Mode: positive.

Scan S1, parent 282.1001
peak 81.034 / 218 C5H5O+
peak 88.039 / 121 C3H6NO2+
peak 104.053 / 233 C4H10NS+
peak 131.058 / 135
peak 133.032 / 518 C5H9O2S+
peak 150.059 / 154 C5H12NO2S+
peak 150.077 / 124
peak 170.081 / 114 C8H12NO3+
peak 182.064 / 224 C9H12NOS+
peak 190.071 / 187 C7H12NO5+
peak 200.074 / 315 C9H14NO2S+
peak 218.085 / 288 C9H16NO3S+
peak 246.079 / 999 C10H16NO4S+
peak 264.090 / 621 C10H18NO5S+
Annotation: Ion C10H20NO6S+, likely [M+H]+ of C10H19NO6S; structure open. Estimated probability 0.85. RT 0.4 min.
Ranked candidates for C10H19NO6S [M+H]+: CSCCC(NCC(=O)C(O)C(O)CO)C(=O)O, p=0.12; not listed, p=0.88

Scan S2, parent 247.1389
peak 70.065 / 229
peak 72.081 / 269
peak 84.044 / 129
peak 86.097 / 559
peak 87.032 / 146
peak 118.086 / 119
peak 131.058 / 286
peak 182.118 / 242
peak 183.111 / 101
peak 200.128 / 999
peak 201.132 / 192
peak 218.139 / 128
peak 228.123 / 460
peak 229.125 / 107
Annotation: Fragments with one fitting formula: 118.086 C5H12NO2+, 86.097 C5H12N+, 84.044 C4H6NO+, 72.081 C4H10N+, 70.065 C4H8N+. Commonly read as 86.097 (leucine or isoleucine immonium), 70.065 (proline immonium), though other structures fit. RT 0.4 min.

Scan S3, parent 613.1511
peak 97.028 / 737 C5H5O2+
peak 136.062 / 999 C5H6N5+
peak 152.057 / 236 C5H6N5O+
peak 181.049 / 38
peak 250.094 / 35
peak 268.104 / 39
peak 348.070 / 230
peak 444.093 / 39
peak 462.102 / 262
Annotation: Ion C20H26N10O11P+, likely [M+H]+ of C20H25N10O11P; structure open. Estimated probability 0.98. RT 0.4 min.
Ranked candidates for C20H25N10O11P [M+H]+: Nc1nc2c(ncn2C2OC(CO)C(OP(=O)(O)OCC3OC(n4cnc5c(N)ncnc54)C(O)C3O)C2O)c(=O)[nH]1, p=0.14; Nc1nc2c(ncn2C2OC(CO)C(O)C2OP(=O)(O)OCC2OC(n3cnc4c(N)ncnc43)C(O)C2O)c(=O)[nH]1, p=0.10; Nc1nc2c(ncn2C2OC(COP(=O)(O)OC3C(CO)OC(n4cnc5c(N)ncnc54)C3O)C(O)C2O)c(=O)[nH]1, p=0.08; not listed, p=0.68

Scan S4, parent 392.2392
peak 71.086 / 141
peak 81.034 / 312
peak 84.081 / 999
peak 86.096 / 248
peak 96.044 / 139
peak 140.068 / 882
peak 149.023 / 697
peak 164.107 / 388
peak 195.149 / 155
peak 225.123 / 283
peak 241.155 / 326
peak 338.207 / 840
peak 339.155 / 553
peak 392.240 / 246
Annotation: Mass differences fit 3 H2O to 338.207. Fragments with one fitting formula: 96.044 C5H6NO+, 86.096 C5H12N+, 84.081 C5H10N+, 81.034 C5H5O+, 71.086 C5H11+. Commonly read as 86.096 (leucine or isoleucine immonium), 84.081 (lysine or pipecolate immonium), though other structures fit. RT 0.4 min.

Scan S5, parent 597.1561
peak 69.034 / 22
peak 81.034 / 131 C5H5O+
peak 85.029 / 22
peak 97.028 / 467 C5H5O2+
peak 136.062 / 999 C5H6N5+
peak 152.057 / 947 C5H6N5O+
peak 161.060 / 32
peak 181.049 / 27
peak 232.083 / 26
peak 250.093 / 68
peak 268.104 / 271
peak 330.059 / 104
peak 348.071 / 96
peak 462.102 / 134
Annotation: [M+H]+ of C20H25N10O10P; a weak lead is Nc1ncnc2c1ncn2C1OC(COP(=O)(O)OC2C(CO)OC(n3cnc4c(N)ncnc43)C2O)C(O)C1O or something close to it. Estimated probability 0.52. RT 0.4 min.
Ranked candidates for C20H25N10O10P [M+H]+: Nc1ncnc2c1ncn2C1OC(COP(=O)(O)OC2C(CO)OC(n3cnc4c(N)ncnc43)C2O)C(O)C1O, p=0.32; Nc1ncnc2c1ncn2C1OC(COP(=O)(O)OC2C(O)C(CO)OC2n2cnc3c(N)ncnc32)C(O)C1O, p=0.10; Nc1ncnc2c1ncn2C1OC(COP(=O)(O)OCC2OC(n3cnc4c(N)ncnc43)C(O)C2O)C(O)C1O, p=0.04; COC1OC(n2cnc3c(N)ncnc32)C(O)C1OP(=O)(O)OCC1OC(n2cnc3c(N)ncnc32)C(O)C1O, p=0.04; not listed, p=0.50

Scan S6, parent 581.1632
peak 81.034 / 257 C5H5O+
peak 136.062 / 999 C5H6N5+
peak 152.057 / 263 C5H6N5O+
peak 161.060 / 26
peak 216.088 / 117 C10H10N5O+
peak 332.075 / 206
peak 430.113 / 24
peak 581.168 / 89 C20H26N10O9P+ (precursor)
Annotation: [M+H]+ of C20H25N10O9P; a weak lead is Nc1nc2c(ncn2C2CC(O)C(COP(=O)(O)OCC3OC(n4cnc5c(N)ncnc54)CC3O)O2)c(=O)[nH]1 or something close to it. Estimated probability 0.51. RT 0.4 min.
Ranked candidates for C20H25N10O9P [M+H]+: Nc1nc2c(ncn2C2CC(O)C(COP(=O)(O)OC3CC(n4cnc5c(N)ncnc54)OC3CO)O2)c(=O)[nH]1, p=0.25; Nc1nc2c(ncn2C2CC(O)C(COP(=O)(O)OCC3OC(n4cnc5c(N)ncnc54)CC3O)O2)c(=O)[nH]1, p=0.20; Nc1nc2c(ncn2C2CC(OP(=O)(O)OCC3OC(n4cnc5c(N)ncnc54)CC3O)C(CO)O2)c(=O)[nH]1, p=0.06; Nc1nc2c(ncn2C2OC(CO)CC2OP(=O)(O)OCC2OC(n3cnc4c(N)ncnc43)CC2O)c(=O)[nH]1, p=0.04; not listed, p=0.45

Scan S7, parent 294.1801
peak 84.081 / 999 C5H10N+
peak 86.097 / 127 C5H12N+
peak 112.050 / 184 C4H6N3O+
peak 120.081 / 109 C8H10N+
peak 129.102 / 272 C6H13N2O+
peak 136.062 / 70
peak 138.055 / 100 C7H8NO2+
peak 147.113 / 95 C6H15N2O2+
peak 152.057 / 82
peak 230.139 / 99
peak 258.133 / 93
peak 276.144 / 184
peak 277.154 / 99 C15H21N2O3+
peak 294.180 / 178 C15H24N3O3+ (precursor)
Annotation: [M+H]+ of C15H23N3O3; a weak lead is Lysylphenylalanine, NCCCCC(N)C(=O)NC(Cc1ccccc1)C(=O)O or something close to it. Estimated probability 0.68. RT 0.5 min.
Ranked candidates for C15H23N3O3 [M+H]+: Lysylphenylalanine, NCCCCC(N)C(=O)NC(Cc1ccccc1)C(=O)O, p=0.68; phenylalanyllysine, NCCCCC(NC(=O)C(N)Cc1ccccc1)C(=O)O, p=0.03; not listed, p=0.29

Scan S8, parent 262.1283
peak 84.044 / 72 C4H6NO+
peak 84.081 / 791 C5H10N+
peak 86.096 / 131 C5H12N+
peak 87.044 / 68 C4H7O2+
peak 88.039 / 39
peak 98.096 / 43 C6H12N+
peak 102.091 / 150 C5H12NO+
peak 130.086 / 459 C6H12NO2+
peak 132.102 / 54 C6H14NO2+
peak 144.102 / 41 C7H14NO2+
peak 197.128 / 107
peak 216.123 / 999 C10H18NO4+
peak 217.127 / 45
peak 262.130 / 89 C11H20NO6+ (precursor)
Annotation: Ion C11H20NO6+, likely [M+H]+ of C11H19NO6; structure open. A better scan would help confirm this. Estimated probability 0.92. RT 0.5 min.

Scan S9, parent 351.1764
peak 70.065 / 241 C4H8N+
peak 72.081 / 235 C4H10N+
peak 84.081 / 264 C5H10N+
peak 86.096 / 999 C5H12N+
peak 132.102 / 716 C6H14NO2+
peak 136.076 / 262 C8H10NO+
peak 143.118 / 636 C7H15N2O+
peak 185.128 / 437 C9H17N2O2+
peak 189.123 / 402 C8H17N2O3+
peak 221.128 / 298 C12H17N2O2+
peak 231.134 / 553 C10H19N2O4+
peak 267.134 / 958 C13H19N2O4+
peak 297.143 / 704 C14H21N2O5+
peak 315.154 / 240 C14H23N2O6+
Annotation: Ion C14H27N2O8+, likely [M+H]+ of C14H26N2O8; structure open. Estimated probability 0.72. RT 0.6 min.

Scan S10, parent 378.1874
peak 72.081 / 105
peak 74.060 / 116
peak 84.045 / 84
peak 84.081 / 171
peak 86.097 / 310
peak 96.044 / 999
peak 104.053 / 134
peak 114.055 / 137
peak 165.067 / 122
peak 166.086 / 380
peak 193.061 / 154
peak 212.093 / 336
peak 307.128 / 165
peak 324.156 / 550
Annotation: Formula candidates: C15H28N3O8+ 0.09. Mass differences fit 3 H2O to 324.156. Fragments with one fitting formula: 114.055 C5H8NO2+, 86.097 C5H12N+, 84.081 C5H10N+, 84.045 C4H6NO+, 74.060 C3H8NO+, 72.081 C4H10N+. Commonly read as 86.097 (leucine or isoleucine immonium), 84.081 (lysine or pipecolate immonium), though other structures fit. RT 0.7 min.

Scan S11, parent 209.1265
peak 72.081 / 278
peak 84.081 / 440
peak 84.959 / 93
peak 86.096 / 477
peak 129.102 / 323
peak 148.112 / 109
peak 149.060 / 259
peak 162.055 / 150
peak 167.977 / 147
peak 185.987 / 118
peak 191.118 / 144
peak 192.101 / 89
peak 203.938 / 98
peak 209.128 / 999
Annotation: Ion formula probably C9H18N2NaO2+. Another ion of the same compound would help confirm this. RT 0.7 min.

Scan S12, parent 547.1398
peak 69.034 / 44 C4H5O+
peak 81.034 / 999 C5H5O+
peak 99.044 / 31
peak 99.940 / 34
peak 127.050 / 274 C5H7N2O2+
peak 187.221 / 34
peak 207.077 / 75 C10H11N2O3+
peak 225.087 / 342 C10H13N2O4+
peak 237.135 / 36
peak 259.269 / 41
peak 309.766 / 43
peak 498.839 / 42
Annotation: [M+H]+ of C20H27N4O12P; best candidate, uncertain: Cc1cn(C2CC(O)C(COP(=O)(O)OC3CC(n4cc(C)c(=O)[nH]c4=O)OC3CO)O2)c(=O)[nH]c1=O. Estimated probability 0.54. RT 1.0 min.

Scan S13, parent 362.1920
peak 74.060 / 338 C3H8NO+
peak 84.045 / 194 C4H6NO+
peak 86.096 / 325 C5H12N+
peak 102.055 / 170 C4H8NO2+
peak 132.102 / 175 C6H14NO2+
peak 140.070 / 432 C7H10NO2+
peak 150.091 / 260 C9H12NO+
peak 168.065 / 252 C8H10NO3+
peak 185.092 / 232 C8H13N2O3+
peak 186.112 / 173 C9H16NO3+
peak 200.128 / 297 C10H18NO3+
peak 203.102 / 999 C8H15N2O4+
peak 231.097 / 526 C9H15N2O5+
peak 309.180 / 551
Annotation: [M+H]+ of C15H27N3O7; a weak lead is Thr-Glu-Ile, CCC(C)C(NC(=O)C(CCC(=O)O)NC(=O)C(N)C(C)O)C(=O)O or something close to it. Estimated probability 0.51. RT 1.0 min.
Ranked candidates for C15H27N3O7 [M+H]+: Thr-Glu-Leu, CC(C)CC(NC(=O)C(CCC(=O)O)NC(=O)C(N)C(C)O)C(=O)O, p=0.25; Thr-Glu-Ile, CCC(C)C(NC(=O)C(CCC(=O)O)NC(=O)C(N)C(C)O)C(=O)O, p=0.09; not listed, p=0.66

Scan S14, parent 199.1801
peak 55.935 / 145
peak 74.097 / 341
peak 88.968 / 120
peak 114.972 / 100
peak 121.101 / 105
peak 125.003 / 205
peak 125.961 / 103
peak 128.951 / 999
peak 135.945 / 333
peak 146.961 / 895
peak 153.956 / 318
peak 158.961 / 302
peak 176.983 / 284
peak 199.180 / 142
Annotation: Ion C11H23N2O+, likely [M+H]+ of C11H22N2O; structure open. Some main peaks are unassigned, so the spectrum may be mixed. RT 1.0 min.

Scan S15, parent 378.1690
peak 58.978 / 53
peak 70.065 / 69 C4H8N+
peak 72.081 / 999 C4H10N+
peak 84.045 / 57 C4H6NO+
peak 102.055 / 120 C4H8NO2+
peak 104.052 / 70 C4H10NS+
peak 142.117 / 70
peak 150.058 / 304 C5H12NO2S+
peak 156.077 / 59 C6H10N3O2+
peak 183.112 / 71 C9H15N2O2+
peak 201.124 / 592 C9H17N2O3+
peak 229.118 / 489 C10H17N2O4+
peak 261.091 / 120 C10H17N2O4S+
Annotation: [M+H]+ of C15H27N3O6S; a weak lead is Val-Glu-Met, CSCCC(NC(=O)C(CCC(=O)O)NC(=O)C(N)C(C)C)C(=O)O or something close to it. Estimated probability 0.67. RT 1.1 min.
Ranked candidates for C15H27N3O6S [M+H]+: Val-Glu-Met, CSCCC(NC(=O)C(CCC(=O)O)NC(=O)C(N)C(C)C)C(=O)O, p=0.67; not listed, p=0.33

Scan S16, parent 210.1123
peak 69.070 / 34 C5H9+
peak 70.065 / 65 C4H8N+
peak 80.893 / 37
peak 84.081 / 50 C5H10N+
peak 84.960 / 49
peak 96.044 / 368 C5H6NO+
peak 186.964 / 144
peak 192.101 / 54
peak 210.113 / 999 C11H16NO3+ (precursor)
Annotation: Ion formula probably C11H16NO3+. Estimated probability 0.51. RT 1.2 min.

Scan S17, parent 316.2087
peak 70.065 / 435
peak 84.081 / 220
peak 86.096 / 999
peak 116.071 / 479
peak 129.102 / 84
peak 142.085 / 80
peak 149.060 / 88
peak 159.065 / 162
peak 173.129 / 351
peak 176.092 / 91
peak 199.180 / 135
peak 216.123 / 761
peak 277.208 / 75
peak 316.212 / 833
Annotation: Fragments with one fitting formula: 116.071 C5H10NO2+, 86.096 C5H12N+, 84.081 C5H10N+, 70.065 C4H8N+. Commonly read as 86.096 (leucine or isoleucine immonium), 84.081 (lysine or pipecolate immonium), 70.065 (proline immonium), though other structures fit. RT 1.3 min.

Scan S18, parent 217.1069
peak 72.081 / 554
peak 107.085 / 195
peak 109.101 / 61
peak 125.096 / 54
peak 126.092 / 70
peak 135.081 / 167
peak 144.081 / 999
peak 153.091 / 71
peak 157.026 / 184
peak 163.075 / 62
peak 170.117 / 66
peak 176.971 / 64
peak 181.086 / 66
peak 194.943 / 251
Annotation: Ion formula probably C10H17O5+. Another ion of the same compound would help confirm this. Some main peaks are unassigned, so the spectrum may be mixed. RT 1.5 min.

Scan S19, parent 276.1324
peak 70.066 / 37
peak 80.000 / 35
peak 86.096 / 46 C5H12N+
peak 126.983 / 41
peak 130.066 / 60 C9H8N+
peak 188.070 / 999 C11H10NO2+
peak 205.097 / 385 C11H13N2O2+
peak 230.138 / 169
peak 231.114 / 45 C13H15N2O2+
peak 276.134 / 78 C14H18N3O3+ (precursor)
Annotation: [M+H]+ of C14H17N3O3; probably Alanyl-tryptophan, CC(N)C(=O)NC(Cc1c[nH]c2ccccc12)C(=O)O or a near isomer. Class: Carboxylic acids and derivatives. Estimated probability 0.73. RT 1.6 min.
Ranked candidates for C14H17N3O3 [M+H]+: Alanyl-tryptophan, CC(N)C(=O)NC(Cc1c[nH]c2ccccc12)C(=O)O, p=0.73; not listed, p=0.27

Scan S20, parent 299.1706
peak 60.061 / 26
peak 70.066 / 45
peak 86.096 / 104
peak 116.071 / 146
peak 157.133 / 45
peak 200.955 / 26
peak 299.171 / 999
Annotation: Formula candidates: C13H23N4O4+ 0.54. The first would be C13H22N4O4 as [M+H]+. Under C13H23N4O4+: fragment formulas: 157.133 C8H17N2O+, 116.071 C5H10NO2+, 86.096 C5H12N+, 70.066 C4H8N+. RT 1.7 min.

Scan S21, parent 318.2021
peak 60.045 / 43 C2H6NO+
peak 72.081 / 181 C4H10N+
peak 86.097 / 252 C5H12N+
peak 109.854 / 42
peak 119.892 / 45
peak 132.101 / 48 C6H14NO2+
peak 159.113 / 999 C7H15N2O2+
peak 173.128 / 171 C8H17N2O2+
peak 187.107 / 193 C8H15N2O3+
peak 201.125 / 48
Annotation: [M+H]+ of C14H27N3O5; a weak lead is Ser-Val-Leu, CC(C)CC(NC(=O)C(NC(=O)C(N)CO)C(C)C)C(=O)O or something close to it. Estimated probability 0.52. RT 1.8 min.
Ranked candidates for C14H27N3O5 [M+H]+: Ser-Val-Ile, CCC(C)C(NC(=O)C(NC(=O)C(N)CO)C(C)C)C(=O)O, p=0.20; Ser-Val-Leu, CC(C)CC(NC(=O)C(NC(=O)C(N)CO)C(C)C)C(=O)O, p=0.15; Ser-Leu-Val, CC(C)CC(NC(=O)C(N)CO)C(=O)NC(C(=O)O)C(C)C, p=0.07; not listed, p=0.58

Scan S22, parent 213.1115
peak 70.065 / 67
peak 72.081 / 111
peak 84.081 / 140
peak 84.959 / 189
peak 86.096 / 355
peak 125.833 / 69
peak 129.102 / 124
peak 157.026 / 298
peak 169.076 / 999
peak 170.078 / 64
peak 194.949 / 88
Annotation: Fragments with one fitting formula: 84.081 C5H10N+, 72.081 C4H10N+, 70.065 C4H8N+. RT 1.9 min.

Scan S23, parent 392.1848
peak 57.070 / 103 C4H9+
peak 70.065 / 193 C4H8N+
peak 71.086 / 117 C5H11+
peak 72.081 / 80 C4H10N+
peak 86.096 / 999 C5H12N+
peak 102.055 / 112 C4H8NO2+
peak 116.070 / 226 C5H10NO2+
peak 136.076 / 250 C8H10NO+
peak 149.023 / 644 C8H5O3+
peak 150.059 / 112 C5H12NO2S+
peak 215.138 / 253 C10H19N2O3+
peak 243.135 / 211 C11H19N2O4+
peak 249.159 / 94 C14H21N2O2+
peak 261.091 / 131 C10H17N2O4S+
Annotation: Ion formula probably C16H30N3O6S+. Estimated probability 0.78. RT 2.2 min.

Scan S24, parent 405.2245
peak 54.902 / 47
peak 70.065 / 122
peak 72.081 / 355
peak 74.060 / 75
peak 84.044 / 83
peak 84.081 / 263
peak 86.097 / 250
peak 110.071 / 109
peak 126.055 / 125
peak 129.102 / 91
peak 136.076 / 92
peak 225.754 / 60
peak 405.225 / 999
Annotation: Formula candidates: C19H29N6O4+ 0.15. Fragments with one fitting formula: 136.076 C8H10NO+, 129.102 C6H13N2O+, 126.055 C6H8NO2+, 86.097 C5H12N+, 84.081 C5H10N+, 84.044 C4H6NO+, 74.060 C3H8NO+, 72.081 C4H10N+, 70.065 C4H8N+. Commonly read as 136.076 (tyrosine immonium), 86.097 (leucine or isoleucine immonium), 84.081 (lysine or pipecolate immonium), though other structures fit. RT 2.2 min.

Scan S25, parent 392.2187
peak 70.065 / 566 C4H8N+
peak 71.086 / 155 C5H11+
peak 72.081 / 162 C4H10N+
peak 84.081 / 77 C5H10N+
peak 86.096 / 645 C5H12N+
peak 116.071 / 353 C5H10NO2+
peak 120.080 / 140 C8H10N+
peak 136.076 / 450 C8H10NO+
peak 149.023 / 999 C8H5O3+
peak 150.027 / 138
peak 166.086 / 135 C9H12NO2+
peak 183.149 / 78 C10H19N2O+
peak 209.093 / 139 C10H13N2O3+
peak 249.159 / 308 C14H21N2O2+
Annotation: [M+H]+ of C20H29N3O5; a weak lead is Leu-Tyr-Pro, CC(C)CC(N)C(=O)NC(Cc1ccc(O)cc1)C(=O)N1CCCC1C(=O)O or something close to it. Class: Carboxylic acids and derivatives. Estimated probability 0.51. RT 2.2 min.

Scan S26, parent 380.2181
peak 70.065 / 197 C4H8N+
peak 72.081 / 314 C4H10N+
peak 74.060 / 50 C3H8NO+
peak 84.044 / 48 C4H6NO+
peak 84.081 / 96 C5H10N+
peak 86.096 / 999 C5H12N+
peak 120.081 / 747 C8H10N+
peak 129.103 / 180 C6H13N2O+
peak 136.077 / 57 C8H10NO+
peak 189.060 / 56
peak 233.165 / 344 C14H21N2O+
peak 261.159 / 64 C15H21N2O2+
peak 267.134 / 104 C13H19N2O4+
peak 325.205 / 57
Annotation: [M+H]+ of C19H29N3O5; a weak lead is Leu-Phe-Thr, CC(C)CC(N)C(=O)NC(Cc1ccccc1)C(=O)NC(C(=O)O)C(C)O or something close to it. Estimated probability 0.52. RT 2.2 min.
Ranked candidates for C19H29N3O5 [M+H]+: Ile-Phe-Thr, CCC(C)C(N)C(=O)NC(Cc1ccccc1)C(=O)NC(C(=O)O)C(C)O, p=0.22; Leu-Phe-Thr, CC(C)CC(N)C(=O)NC(Cc1ccccc1)C(=O)NC(C(=O)O)C(C)O, p=0.19; not listed, p=0.59

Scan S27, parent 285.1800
peak 55.055 / 30 C4H7+
peak 69.070 / 39 C5H9+
peak 70.065 / 149 C4H8N+
peak 72.081 / 101 C4H10N+
peak 84.081 / 109 C5H10N+
peak 86.097 / 270 C5H12N+
peak 101.060 / 65 C5H9O2+
peak 116.071 / 40 C5H10NO2+
peak 124.119 / 30
peak 129.103 / 36 C6H13N2O+
peak 168.102 / 132 C9H14NO2+
peak 186.091 / 38 C12H12NO+
peak 203.107 / 30 C13H15O2+
peak 285.181 / 999 C14H25N2O4+ (precursor)
Annotation: Ion formula probably C14H25N2O4+. Estimated probability 0.70. RT 2.3 min.

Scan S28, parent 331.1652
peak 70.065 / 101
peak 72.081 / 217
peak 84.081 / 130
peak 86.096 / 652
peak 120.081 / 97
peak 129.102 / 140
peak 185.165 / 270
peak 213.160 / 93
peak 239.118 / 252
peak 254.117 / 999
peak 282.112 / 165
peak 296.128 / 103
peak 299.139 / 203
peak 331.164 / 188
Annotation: Formula candidates: C18H23N2O4+ 0.82. The first would be C18H22N2O4 as [M+H]+. Under C18H23N2O4+: fragment formulas: 299.139 C17H19N2O3+, 296.128 C18H18NO3+, 282.112 C17H16NO3+, 254.117 C16H16NO2+, 239.118 C15H15N2O+, 129.102 C6H13N2O+, 120.081 C8H10N+, 86.096 C5H12N+, 84.081 C5H10N+, 72.081 C4H10N+, 70.065 C4H8N+. Mass differences fit CH4O to 299.139, H2O + NH3 to 296.128. RT 2.4 min.

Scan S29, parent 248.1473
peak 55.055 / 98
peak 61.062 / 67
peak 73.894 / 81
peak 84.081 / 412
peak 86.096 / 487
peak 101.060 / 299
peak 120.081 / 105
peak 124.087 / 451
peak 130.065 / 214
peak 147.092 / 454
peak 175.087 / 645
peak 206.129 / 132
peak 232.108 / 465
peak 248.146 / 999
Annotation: Ion formula probably C14H19N2O2+. What was isolated is the M+1 isotope of that ion. Estimated probability 0.75. RT 2.4 min.

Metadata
Organism or sample type: Rattus norvegicus
Instrument: maXis
Sample: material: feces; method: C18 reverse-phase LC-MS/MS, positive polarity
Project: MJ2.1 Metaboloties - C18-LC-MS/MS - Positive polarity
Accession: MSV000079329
